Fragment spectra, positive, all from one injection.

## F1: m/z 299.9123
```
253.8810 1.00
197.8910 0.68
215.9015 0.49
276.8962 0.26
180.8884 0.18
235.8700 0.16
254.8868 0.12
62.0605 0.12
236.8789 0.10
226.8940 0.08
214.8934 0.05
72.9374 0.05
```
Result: Likely inorganic or metal-containing ion. Confidence 0.80. Elutes at 7.2 min.

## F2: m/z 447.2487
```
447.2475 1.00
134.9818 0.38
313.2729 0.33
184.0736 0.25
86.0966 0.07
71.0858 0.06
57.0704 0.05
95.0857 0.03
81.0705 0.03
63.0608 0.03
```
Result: Small ions: 95.0857 C7H11+, 86.0966 C5H12N+, 81.0705 C6H9+, 71.0858 C5H11+, 57.0704 C4H9+. Formula: undetermined. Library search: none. Elutes at 7.3 min.

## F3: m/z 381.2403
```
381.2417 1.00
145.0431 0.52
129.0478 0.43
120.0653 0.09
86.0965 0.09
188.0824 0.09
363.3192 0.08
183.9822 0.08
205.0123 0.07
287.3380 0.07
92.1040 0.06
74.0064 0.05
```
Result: Small ions: 120.0653 C4H10NO3+, 86.0965 C5H12N+. Commonly read as 86.0965 (leucine or isoleucine immonium), though other structures fit. Formula candidates: C17H37N2O5S+ (score 0.10, explains 79%). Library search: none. Elutes at 7.2 min.

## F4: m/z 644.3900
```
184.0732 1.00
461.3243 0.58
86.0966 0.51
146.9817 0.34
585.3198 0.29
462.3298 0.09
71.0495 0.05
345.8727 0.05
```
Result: Best ion formula, uncertain: C31H60NNaO9P+. Confidence 0.74. Elutes at 7.2 min.
Assigned peaks: 71.0495 C4H7O+; 86.0966 C5H12N+; 146.9817 C2H5NaO4P+

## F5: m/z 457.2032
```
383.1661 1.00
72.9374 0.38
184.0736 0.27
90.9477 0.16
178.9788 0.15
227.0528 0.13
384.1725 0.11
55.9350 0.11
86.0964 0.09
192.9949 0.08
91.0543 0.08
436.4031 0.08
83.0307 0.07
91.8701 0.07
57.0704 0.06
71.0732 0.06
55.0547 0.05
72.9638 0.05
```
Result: Small ions: 91.0543 C7H7+, 86.0964 C5H12N+, 57.0704 C4H9+, 55.0547 C4H7+. Formula: undetermined. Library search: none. Elutes at 7.3 min.

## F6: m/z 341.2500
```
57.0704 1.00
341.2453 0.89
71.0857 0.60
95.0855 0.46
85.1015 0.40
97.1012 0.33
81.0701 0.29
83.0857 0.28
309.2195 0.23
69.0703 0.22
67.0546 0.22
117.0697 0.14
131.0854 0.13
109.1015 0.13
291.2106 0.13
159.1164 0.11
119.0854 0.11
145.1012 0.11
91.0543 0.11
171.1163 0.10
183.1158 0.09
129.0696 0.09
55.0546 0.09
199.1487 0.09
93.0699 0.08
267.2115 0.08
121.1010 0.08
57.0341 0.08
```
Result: Small ions: 131.0854 C10H11+, 129.0696 C10H9+, 121.1010 C9H13+, 119.0854 C9H11+, 117.0697 C9H9+, 109.1015 C8H13+, 97.1012 C7H13+, 95.0855 C7H11+, 93.0699 C7H9+, 91.0543 C7H7+, 85.1015 C6H13+, 83.0857 C6H11+, 81.0701 C6H9+, 71.0857 C5H11+, 69.0703 C5H9+, 67.0546 C5H7+, 57.0704 C4H9+, 57.0341 C3H5O+, 55.0546 C4H7+. Formula: undetermined. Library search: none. Elutes at 7.2 min.

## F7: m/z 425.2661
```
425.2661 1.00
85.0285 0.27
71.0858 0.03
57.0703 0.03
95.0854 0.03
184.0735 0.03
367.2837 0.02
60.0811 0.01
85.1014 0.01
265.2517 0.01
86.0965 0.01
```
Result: Best ion formula, uncertain: C20H42O7P+. This ion alone may not settle the call. Confidence 0.72. Elutes at 7.3 min.
Assigned peaks: 57.0703 C4H9+; 71.0858 C5H11+; 85.0285 C4H5O2+; 85.1014 C6H13+; 95.0854 C7H11+; 265.2517 C18H33O+; 425.2661 C20H42O7P+ (precursor)

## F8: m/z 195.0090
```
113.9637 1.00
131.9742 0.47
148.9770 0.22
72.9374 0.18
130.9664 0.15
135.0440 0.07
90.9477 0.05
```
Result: Likely inorganic or metal-containing ion. Confidence 0.80. Elutes at 7.2 min.

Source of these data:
Organism: Mus musculus
Instrument: Q Exactive
This injection: method: C18 reverse phase, positive ESI, Q Exactive; sex: female; extract: methanol-water (1:1); material: kidney
Data set: ABX 3D Mouse Plates 17-21
Repository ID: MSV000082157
